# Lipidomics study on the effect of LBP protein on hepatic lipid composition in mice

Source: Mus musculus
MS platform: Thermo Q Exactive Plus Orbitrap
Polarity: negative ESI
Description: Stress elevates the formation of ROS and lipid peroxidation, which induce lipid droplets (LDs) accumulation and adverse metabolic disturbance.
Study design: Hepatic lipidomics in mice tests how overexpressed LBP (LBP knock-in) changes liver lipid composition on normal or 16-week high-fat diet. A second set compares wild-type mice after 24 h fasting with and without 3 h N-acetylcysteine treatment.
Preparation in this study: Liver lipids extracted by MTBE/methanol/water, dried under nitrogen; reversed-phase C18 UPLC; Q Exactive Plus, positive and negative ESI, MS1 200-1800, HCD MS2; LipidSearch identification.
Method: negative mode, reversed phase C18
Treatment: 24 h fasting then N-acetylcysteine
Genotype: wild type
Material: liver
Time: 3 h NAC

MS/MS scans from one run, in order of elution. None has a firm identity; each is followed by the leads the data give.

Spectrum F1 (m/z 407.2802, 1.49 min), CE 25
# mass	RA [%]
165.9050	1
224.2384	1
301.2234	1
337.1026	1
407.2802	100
Tentative composition C24H39O5-.

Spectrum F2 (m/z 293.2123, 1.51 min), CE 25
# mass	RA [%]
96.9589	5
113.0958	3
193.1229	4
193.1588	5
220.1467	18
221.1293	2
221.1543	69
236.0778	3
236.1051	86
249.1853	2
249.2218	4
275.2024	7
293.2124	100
C18H29O3-; most likely C18H30O3 as [M-H]-. No structure assigned. The spectrum may be mixed.
Assigned peaks: 193.1229 C12H17O2-; 193.1588 C13H21O-; 220.1467 C14H20O2-•; 221.1543 C14H21O2- loss of C4H8O; 249.2218 C17H29O- loss of CO2; 275.2024 C18H27O2- loss of H2O; 293.2124 precursor

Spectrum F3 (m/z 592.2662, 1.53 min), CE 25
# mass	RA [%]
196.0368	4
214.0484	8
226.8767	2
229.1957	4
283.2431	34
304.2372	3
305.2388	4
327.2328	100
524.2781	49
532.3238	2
Tentatively the lipid LPE 22:6 (C27H44NO7P, [M-H+HCOONa]-). This ion alone may not settle the call.
Assigned peaks: 229.1957 C17H25-; 283.2431 C21H31-; 327.2328 C22H31O2-; 524.2781 C27H43NO7P- loss of CHNaO2

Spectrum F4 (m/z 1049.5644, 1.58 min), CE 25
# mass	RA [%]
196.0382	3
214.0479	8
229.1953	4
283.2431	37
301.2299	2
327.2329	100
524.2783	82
Tentative composition C54H87N2O14P2-.
Assigned peaks: 214.0479 C5H13NO6P-; 229.1953 C17H25-

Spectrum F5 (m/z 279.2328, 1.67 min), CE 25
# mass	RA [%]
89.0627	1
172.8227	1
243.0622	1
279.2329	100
Tentative composition C18H31O2-. May be an in-source fragment.

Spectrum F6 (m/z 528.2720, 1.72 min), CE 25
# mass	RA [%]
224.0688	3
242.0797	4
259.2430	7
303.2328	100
C26H43NO8P-; most likely C26H44NO8P as [M-H]-. No structure assigned. A better scan would help confirm this. The spectrum may be mixed.
Assigned peaks: 242.0797 C7H17NO6P-; 259.2430 C19H31-; 303.2328 C20H31O2-
Chance of each structure for C26H44NO8P [M-H]-: CCCCCC=CCC=CCC=CCC=CCCCC(=O)OC(COC=O)COP(=O)(O)OCCN (in silico): 9%; CCCCCC=CCC=CCC=CCC=CCCCC(=O)OCC(COP(=O)(O)OCCN)OC=O (in silico): 4%; not listed: 87%

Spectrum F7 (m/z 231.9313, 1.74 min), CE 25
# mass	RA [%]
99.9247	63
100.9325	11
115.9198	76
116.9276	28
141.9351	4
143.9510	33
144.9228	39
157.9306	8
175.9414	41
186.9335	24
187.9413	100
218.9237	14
Reads as inorganic or metal-containing ion.

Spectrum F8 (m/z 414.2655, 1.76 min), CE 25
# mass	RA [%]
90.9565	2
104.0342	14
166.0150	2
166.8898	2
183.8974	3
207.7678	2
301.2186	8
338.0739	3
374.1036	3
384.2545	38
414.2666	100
Tentative composition C25H36NO4-. A better scan would help confirm this.
Assigned peaks: 104.0342 C3H6NO3-; 166.0150 C7H4NO4-; 384.2545 C24H34NO3- loss of CH2O; 414.2666 precursor

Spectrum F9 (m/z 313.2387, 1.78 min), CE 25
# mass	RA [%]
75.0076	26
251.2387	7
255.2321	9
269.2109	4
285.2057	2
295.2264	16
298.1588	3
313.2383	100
C18H33O4-; most likely C18H34O4 as [M-H]-. No structure assigned.

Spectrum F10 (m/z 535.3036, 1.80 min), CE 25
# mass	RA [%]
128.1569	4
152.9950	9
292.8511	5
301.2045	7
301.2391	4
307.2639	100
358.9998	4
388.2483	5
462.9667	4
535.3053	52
Tentatively the lipid LPG 20:2 (C26H49O9P, [M-H]-). A better scan would help confirm this.
Assigned peaks: 152.9950 C3H6O5P-; 301.2391 C17H33O4-; 307.2639 C20H35O2-; 535.3053 precursor

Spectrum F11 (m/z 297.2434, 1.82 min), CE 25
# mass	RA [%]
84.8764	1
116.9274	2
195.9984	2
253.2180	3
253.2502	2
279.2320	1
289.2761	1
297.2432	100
Ion formula C18H33O3-; adduct and structure open.

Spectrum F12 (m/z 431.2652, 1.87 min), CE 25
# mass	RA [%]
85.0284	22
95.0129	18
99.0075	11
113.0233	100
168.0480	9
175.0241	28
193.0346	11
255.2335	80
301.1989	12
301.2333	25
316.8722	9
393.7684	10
Tentative composition C22H39O8-.

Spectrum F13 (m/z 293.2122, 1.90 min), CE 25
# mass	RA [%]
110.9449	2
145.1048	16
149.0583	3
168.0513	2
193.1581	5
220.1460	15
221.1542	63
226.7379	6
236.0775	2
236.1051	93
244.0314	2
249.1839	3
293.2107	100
Tentative composition C18H29O3-. This spectrum alone may not be enough to confirm it.

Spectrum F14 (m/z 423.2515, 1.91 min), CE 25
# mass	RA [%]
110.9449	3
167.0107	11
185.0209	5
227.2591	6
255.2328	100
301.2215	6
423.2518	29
[M-H]- of C20H41O7P; a weak lead is CCCCCCCCCCCCCCCC(=O)OCC(O)COP(=O)(O)OC or something close to it.
Assigned peaks: 167.0107 C4H8O5P-; 185.0209 C4H10O6P-; 255.2328 C16H31O2-; 423.2518 precursor
Chance of each structure for C20H41O7P [M-H]-: CCCCCCCCCCCCCCCC(=O)OCC(O)COP(=O)(O)OC: 54%; CCCCCCCCCCCCCCCC(=O)OC(CO)COP(=O)(O)OC (in silico): 4%; (2-methoxy-3-phosphonooxypropyl) hexadecanoate, CCCCCCCCCCCCCCCC(=O)OCC(COP(=O)(O)O)OC: 4%; not listed: 38%

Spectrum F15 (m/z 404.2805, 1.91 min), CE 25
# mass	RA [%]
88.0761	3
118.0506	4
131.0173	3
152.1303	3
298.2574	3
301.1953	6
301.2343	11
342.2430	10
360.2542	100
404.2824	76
Tentatively the lipid FA 20:4 amide of threonine (C24H39NO4, [M-H]-).
Assigned peaks: 118.0506 C4H8NO3-; 301.1953 C23H25-; 342.2430 C22H32NO2- loss of C2H6O2; 360.2542 C22H34NO3- loss of C2H4O; 404.2824 precursor

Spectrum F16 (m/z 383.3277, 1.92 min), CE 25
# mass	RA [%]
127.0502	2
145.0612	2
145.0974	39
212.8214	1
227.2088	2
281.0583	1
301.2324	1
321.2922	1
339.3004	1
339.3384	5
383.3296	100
Ion formula C22H43N2O3-; adduct and structure open. A better scan would help confirm this.
Assigned peaks: 145.0612 C5H9N2O3-; 145.0974 C6H13N2O2-; 339.3384 C21H43N2O- loss of CO2; 383.3296 precursor
Chance of each structure for C22H44N2O3 [M-H]-: Lys-C16:0, CCCCCCCCCCCCCCCC(=O)NC(CCCCN)C(=O)O: 30%; 2-amino-6-(hexadecanoylamino)hexanoic acid, CCCCCCCCCCCCCCCC(=O)NCCCCC(N)C(=O)O: 19%; not listed: 51%

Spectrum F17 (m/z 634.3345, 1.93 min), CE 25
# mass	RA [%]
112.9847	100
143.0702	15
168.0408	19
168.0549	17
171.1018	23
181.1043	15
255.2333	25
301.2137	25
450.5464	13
Tentative composition C30H53NO11P-. This ion alone may not settle the call.

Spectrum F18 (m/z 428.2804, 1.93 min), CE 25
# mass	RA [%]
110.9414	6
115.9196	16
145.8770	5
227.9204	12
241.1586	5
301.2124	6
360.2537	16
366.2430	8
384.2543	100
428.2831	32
C26H38NO4-; most likely C26H39NO4 as [M-H]-. No structure assigned.
Assigned peaks: 241.1586 C17H21O-; 360.2537 C22H34NO3- loss of C4H4O; 366.2430 C24H32NO2- loss of C2H6O2; 384.2543 C24H34NO3- loss of C2H4O; 428.2831 precursor
Chance of each structure for C26H39NO4 [M-H]-: Antibiotic PF 1052, CCC(C)C1C(=O)C(=C(O)C2C3C(C)CC(C)CC3C=CC2C2(C)OC2C)C(=O)N1C: 22%; Trichobotrysin A, CCC(C)C1C(=O)C(=C(O)C2C3C(C)CCCC3C=C(C)C2C2(C)OC2C)C(=O)N1C: 6%; CC1=CC2CC(C)CC(C)C2C(C(O)=C2C(=O)C(C(C)C)N(C)C2=O)C1C1(C)OC1C: 4%; not listed: 68%

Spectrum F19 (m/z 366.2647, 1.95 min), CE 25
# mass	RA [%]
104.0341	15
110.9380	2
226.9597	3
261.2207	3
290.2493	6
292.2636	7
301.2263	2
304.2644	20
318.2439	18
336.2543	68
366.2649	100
Tentatively the lipid FA 18:2 amide of serine (C21H37NO4, [M-H]-).
Assigned peaks: 290.2493 C19H32NO- loss of C2H4O3; 292.2636 C19H34NO- loss of C2H2O3; 304.2644 C20H34NO- loss of CH2O3; 318.2439 C20H32NO2- loss of CH4O2; 336.2543 C20H34NO3- loss of CH2O; 366.2649 precursor

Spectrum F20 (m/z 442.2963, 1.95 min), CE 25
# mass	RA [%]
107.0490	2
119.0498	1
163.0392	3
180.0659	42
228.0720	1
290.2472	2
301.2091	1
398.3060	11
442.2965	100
Probably FA 18:2 amide of tyrosine, C27H41NO4, as [M-H]-.
Assigned peaks: 163.0392 C9H7O3-; 180.0659 C9H10NO3-; 398.3060 C26H40NO2- loss of CO2; 442.2965 precursor

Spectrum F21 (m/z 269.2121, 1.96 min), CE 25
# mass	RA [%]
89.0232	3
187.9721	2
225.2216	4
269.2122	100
Tentative composition C16H29O3-. May be an in-source fragment.

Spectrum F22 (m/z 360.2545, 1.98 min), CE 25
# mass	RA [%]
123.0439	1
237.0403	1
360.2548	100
Ion formula C22H34NO3-; adduct and structure open. A better scan would help confirm this.
